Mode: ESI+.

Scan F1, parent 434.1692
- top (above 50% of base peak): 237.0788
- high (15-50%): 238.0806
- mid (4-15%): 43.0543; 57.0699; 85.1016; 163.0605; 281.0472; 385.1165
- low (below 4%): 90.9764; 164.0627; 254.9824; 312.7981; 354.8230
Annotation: Fragments with one fitting formula: 85.1016 C6H13+, 57.0699 C4H9+.

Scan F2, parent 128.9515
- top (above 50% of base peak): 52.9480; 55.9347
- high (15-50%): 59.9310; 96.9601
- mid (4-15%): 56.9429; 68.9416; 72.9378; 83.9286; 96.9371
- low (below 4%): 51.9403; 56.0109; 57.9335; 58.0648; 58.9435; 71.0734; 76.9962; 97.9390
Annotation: Likely inorganic or metal-containing ion. (p = 0.80).

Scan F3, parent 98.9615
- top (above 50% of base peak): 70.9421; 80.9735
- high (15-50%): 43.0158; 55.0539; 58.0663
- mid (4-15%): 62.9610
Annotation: Likely inorganic or metal-containing ion. (p = 0.80).

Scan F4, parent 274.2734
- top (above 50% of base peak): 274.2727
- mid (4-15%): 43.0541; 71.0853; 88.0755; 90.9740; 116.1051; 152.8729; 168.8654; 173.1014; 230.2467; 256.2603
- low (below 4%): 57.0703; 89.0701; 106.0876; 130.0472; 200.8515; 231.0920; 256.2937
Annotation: The ion is C16H36NO2+.

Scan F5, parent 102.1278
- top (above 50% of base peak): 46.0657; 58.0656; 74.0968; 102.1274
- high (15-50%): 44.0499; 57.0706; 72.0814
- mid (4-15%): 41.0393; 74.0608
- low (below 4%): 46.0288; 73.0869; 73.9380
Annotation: Likely Triethylamine, CCN(CC)CC (C6H15N, [M+H]+). Class: Organonitrogen compounds. (p = 0.80).
Candidates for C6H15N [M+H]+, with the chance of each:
Triethylamine, CCN(CC)CC 0.80
none of these 0.20

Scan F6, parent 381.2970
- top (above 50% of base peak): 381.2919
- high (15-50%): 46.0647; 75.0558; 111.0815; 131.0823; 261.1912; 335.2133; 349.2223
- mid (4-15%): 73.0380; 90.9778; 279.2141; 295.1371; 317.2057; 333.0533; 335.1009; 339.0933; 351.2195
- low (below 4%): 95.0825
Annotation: Fragments with one fitting formula: 75.0558 C2H7N2O+, 46.0647 C2H8N+.

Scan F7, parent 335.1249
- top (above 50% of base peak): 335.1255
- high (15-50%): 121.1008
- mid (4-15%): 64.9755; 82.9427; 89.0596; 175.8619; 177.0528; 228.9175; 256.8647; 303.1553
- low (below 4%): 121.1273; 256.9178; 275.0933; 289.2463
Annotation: Fragments with one fitting formula: 121.1008 C9H13+, 89.0596 C4H9O2+. Often a marker: 89.0596 (polyethylene glycol unit); isomers are possible.

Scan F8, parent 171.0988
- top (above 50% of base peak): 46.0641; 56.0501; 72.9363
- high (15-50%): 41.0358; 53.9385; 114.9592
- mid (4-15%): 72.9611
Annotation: Fragments with one fitting formula: 46.0641 C2H8N+.

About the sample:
Species: Homo sapiens
Instrument: 6545 Q-TOF LC/MS
Project: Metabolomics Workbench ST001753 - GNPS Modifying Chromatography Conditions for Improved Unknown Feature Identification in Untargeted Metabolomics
